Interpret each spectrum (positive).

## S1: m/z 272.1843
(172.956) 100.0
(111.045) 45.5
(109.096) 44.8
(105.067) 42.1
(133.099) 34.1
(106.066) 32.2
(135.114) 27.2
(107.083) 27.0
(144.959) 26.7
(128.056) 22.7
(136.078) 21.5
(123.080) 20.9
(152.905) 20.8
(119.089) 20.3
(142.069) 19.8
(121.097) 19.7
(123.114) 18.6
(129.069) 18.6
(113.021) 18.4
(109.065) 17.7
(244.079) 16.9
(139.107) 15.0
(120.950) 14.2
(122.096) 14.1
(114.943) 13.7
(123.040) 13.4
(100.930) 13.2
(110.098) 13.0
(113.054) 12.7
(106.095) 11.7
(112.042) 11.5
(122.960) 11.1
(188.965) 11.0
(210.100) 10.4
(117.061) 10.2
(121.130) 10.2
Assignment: By mass alone: 122.096 C8H12N+, 121.097 C4H13N2O2+, 111.045 C6H7O2+, 109.065 C7H9O+. No confident formula. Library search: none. tR 30.7 min.

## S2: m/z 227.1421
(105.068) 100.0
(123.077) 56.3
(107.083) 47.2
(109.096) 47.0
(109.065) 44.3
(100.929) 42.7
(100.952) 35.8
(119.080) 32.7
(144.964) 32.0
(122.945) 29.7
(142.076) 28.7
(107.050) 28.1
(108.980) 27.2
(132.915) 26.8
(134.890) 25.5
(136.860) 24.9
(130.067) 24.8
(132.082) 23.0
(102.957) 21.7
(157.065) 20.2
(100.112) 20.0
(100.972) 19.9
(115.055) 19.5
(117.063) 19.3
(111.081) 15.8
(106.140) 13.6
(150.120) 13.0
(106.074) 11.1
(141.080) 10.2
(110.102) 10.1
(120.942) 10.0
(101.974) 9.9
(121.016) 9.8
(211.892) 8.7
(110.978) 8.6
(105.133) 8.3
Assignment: By mass alone: 115.055 C9H7+, 111.081 C7H11O+, 109.065 C7H9O+, 107.050 C7H7O+. No confident formula. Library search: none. tR 30.8 min.

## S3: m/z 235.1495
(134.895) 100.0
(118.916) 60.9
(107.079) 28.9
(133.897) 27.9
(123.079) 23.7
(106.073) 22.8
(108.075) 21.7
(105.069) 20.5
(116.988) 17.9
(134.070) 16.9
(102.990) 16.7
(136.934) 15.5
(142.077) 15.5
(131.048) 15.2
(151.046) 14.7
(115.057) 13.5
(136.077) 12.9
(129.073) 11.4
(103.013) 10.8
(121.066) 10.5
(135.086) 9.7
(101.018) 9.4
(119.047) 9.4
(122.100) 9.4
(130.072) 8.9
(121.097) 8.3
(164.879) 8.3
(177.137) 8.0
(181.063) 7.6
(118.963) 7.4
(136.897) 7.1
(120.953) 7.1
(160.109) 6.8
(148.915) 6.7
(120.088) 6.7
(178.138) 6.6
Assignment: No confident formula. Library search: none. tR 31.0 min.

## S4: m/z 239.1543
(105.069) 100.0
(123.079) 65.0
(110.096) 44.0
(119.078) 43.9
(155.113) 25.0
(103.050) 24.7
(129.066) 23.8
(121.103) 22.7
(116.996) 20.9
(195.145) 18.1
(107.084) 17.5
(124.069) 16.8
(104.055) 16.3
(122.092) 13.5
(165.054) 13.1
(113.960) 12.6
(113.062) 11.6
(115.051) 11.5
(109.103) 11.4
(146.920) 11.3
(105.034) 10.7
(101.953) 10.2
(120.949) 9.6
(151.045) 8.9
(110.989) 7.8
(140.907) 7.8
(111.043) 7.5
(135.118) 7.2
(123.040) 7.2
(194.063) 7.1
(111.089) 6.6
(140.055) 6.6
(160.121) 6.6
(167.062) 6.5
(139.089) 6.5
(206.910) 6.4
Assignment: By mass alone: 135.118 C10H15+. No confident formula. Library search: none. tR 31.0 min.

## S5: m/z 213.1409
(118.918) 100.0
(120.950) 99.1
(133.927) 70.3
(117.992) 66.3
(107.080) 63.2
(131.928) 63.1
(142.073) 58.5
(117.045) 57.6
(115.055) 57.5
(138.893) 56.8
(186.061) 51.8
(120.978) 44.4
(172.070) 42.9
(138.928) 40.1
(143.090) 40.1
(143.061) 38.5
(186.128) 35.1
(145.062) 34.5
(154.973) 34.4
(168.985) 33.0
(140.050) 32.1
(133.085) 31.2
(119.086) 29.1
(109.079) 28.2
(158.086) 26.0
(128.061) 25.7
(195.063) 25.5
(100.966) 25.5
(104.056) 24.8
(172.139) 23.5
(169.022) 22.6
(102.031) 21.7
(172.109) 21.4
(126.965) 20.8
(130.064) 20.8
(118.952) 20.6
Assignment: By mass alone: 143.061 C9H7N2+, 115.055 C9H7+. No confident formula. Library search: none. tR 31.2 min.

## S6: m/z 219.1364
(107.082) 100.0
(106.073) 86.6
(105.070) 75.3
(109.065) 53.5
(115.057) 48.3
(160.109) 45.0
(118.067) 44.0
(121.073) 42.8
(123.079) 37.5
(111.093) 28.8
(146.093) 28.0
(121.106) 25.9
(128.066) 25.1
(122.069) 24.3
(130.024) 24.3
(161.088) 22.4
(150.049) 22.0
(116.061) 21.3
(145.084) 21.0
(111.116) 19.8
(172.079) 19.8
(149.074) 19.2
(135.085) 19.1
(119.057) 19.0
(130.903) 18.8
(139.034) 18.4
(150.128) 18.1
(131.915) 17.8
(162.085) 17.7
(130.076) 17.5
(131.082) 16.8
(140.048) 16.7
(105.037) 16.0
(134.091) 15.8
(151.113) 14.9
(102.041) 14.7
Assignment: By mass alone: 150.128 C10H16N+, 109.065 C7H9O+, 105.070 C8H9+. No confident formula. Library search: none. tR 31.3 min.

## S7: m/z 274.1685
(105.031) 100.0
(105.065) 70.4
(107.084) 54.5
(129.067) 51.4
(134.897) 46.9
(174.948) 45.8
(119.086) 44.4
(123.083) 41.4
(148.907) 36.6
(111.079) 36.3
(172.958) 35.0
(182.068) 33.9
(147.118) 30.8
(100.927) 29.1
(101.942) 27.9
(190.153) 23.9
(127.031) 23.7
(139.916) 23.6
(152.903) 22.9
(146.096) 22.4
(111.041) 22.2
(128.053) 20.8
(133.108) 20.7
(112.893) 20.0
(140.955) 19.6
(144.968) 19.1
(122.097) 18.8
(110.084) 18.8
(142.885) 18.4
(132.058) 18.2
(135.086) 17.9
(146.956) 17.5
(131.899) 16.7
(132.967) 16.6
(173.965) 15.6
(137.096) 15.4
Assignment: By mass alone: 137.096 C9H13O+, 122.097 C8H12N+. No confident formula. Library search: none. tR 31.4 min.

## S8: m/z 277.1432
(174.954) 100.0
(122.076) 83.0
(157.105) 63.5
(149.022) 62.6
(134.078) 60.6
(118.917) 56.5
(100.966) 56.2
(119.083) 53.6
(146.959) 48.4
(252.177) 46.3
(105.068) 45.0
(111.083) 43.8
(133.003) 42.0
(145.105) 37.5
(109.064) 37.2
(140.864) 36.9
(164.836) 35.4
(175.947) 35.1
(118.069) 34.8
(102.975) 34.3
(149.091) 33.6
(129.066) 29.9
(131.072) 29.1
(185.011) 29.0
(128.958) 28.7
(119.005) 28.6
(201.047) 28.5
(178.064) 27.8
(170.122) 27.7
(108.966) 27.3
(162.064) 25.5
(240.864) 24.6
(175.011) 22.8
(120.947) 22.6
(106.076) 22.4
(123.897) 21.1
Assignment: By mass alone: 129.066 C5H9N2O2+. No confident formula. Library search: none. tR 31.5 min.

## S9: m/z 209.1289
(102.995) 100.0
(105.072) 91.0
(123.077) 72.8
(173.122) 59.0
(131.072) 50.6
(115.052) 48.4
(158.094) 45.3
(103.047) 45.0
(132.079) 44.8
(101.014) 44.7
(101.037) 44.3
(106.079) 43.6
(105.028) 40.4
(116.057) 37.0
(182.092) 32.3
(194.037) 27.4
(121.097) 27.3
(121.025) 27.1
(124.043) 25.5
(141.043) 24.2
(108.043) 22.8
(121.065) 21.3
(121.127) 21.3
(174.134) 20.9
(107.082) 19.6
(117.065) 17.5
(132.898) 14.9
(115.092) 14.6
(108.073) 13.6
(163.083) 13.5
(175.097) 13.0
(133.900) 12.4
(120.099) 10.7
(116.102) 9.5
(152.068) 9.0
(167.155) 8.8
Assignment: By mass alone: 117.065 C4H9N2O2+. No confident formula. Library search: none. tR 31.6 min.

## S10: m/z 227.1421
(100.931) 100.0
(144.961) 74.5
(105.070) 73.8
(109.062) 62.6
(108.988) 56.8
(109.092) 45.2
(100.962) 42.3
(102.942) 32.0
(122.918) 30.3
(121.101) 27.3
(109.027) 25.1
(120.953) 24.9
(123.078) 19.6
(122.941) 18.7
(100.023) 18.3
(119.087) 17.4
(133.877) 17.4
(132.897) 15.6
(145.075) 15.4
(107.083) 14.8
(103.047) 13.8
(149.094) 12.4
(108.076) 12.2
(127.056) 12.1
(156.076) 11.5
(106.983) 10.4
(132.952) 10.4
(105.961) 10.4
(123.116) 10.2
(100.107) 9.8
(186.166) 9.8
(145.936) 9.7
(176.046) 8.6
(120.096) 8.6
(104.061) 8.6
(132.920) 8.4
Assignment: By mass alone: 121.101 C9H13+, 105.070 C8H9+. No confident formula. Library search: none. tR 32.1 min.

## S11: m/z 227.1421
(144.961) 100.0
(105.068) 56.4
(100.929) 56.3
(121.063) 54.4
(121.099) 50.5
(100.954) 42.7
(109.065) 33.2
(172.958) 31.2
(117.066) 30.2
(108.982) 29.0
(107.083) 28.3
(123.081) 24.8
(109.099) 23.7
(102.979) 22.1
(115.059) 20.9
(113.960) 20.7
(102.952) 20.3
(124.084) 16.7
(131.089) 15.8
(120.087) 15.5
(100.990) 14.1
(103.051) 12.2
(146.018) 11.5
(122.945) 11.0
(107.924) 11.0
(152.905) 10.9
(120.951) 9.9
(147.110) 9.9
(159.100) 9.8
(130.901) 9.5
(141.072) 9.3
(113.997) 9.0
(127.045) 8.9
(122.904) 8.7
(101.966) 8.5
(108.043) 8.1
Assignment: No confident formula. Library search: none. tR 32.5 min.

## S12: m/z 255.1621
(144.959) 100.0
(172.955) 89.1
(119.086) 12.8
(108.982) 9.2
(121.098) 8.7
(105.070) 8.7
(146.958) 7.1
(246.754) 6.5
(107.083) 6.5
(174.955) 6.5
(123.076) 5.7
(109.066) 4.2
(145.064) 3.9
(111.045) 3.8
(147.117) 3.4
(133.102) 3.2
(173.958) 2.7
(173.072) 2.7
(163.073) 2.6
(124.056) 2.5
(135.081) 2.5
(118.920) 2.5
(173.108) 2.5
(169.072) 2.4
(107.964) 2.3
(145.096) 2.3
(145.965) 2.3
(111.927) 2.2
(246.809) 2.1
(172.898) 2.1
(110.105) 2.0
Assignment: By mass alone: 119.086 C9H11+, 105.070 C8H9+. No confident formula. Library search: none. tR 32.9 min.

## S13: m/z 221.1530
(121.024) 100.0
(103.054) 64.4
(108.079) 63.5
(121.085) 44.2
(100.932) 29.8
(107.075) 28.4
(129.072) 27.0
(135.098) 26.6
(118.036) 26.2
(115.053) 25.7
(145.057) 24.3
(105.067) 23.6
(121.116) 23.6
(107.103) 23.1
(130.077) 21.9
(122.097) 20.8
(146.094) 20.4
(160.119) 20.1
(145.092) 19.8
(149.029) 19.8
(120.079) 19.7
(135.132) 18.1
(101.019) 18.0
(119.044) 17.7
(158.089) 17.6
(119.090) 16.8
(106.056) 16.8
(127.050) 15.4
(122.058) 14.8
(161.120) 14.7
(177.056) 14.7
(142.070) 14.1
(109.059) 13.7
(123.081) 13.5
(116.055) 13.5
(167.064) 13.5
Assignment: Best ion formula, uncertain: C14H21O2+. Much of the strong signal is not assigned to this ion. tR 33.1 min.

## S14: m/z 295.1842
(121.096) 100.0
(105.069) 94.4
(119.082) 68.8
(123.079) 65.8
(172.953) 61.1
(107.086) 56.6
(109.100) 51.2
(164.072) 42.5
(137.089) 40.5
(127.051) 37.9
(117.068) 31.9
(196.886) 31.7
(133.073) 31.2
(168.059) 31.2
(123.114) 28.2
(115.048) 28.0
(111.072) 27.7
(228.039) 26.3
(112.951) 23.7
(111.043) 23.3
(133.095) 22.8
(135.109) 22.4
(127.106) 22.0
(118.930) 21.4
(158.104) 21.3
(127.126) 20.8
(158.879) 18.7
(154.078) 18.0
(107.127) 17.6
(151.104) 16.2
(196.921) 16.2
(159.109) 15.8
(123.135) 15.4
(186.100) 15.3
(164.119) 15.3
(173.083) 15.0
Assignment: By mass alone: 107.086 C8H11+. No confident formula. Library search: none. tR 33.1 min.

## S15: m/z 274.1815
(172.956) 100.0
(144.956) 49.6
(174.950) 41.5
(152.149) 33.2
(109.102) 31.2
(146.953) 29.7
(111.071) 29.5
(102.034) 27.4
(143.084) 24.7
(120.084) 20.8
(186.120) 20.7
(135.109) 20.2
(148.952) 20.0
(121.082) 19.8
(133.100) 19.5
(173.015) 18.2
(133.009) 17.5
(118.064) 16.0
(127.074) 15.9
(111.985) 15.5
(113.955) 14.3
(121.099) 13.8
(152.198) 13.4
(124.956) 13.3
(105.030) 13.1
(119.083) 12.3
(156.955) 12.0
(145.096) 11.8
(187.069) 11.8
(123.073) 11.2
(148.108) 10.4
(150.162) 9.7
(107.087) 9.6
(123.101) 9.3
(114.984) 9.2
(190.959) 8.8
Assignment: By mass alone: 109.102 C8H13+, 102.034 C7H4N+. No confident formula. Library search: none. tR 33.1 min.

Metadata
Listed for the study as a whole: rat, mouse
Acquired on: 6530 QTOF/MS
Preparation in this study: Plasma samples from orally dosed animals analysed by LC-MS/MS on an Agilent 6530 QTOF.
This injection: material: plasma
Study: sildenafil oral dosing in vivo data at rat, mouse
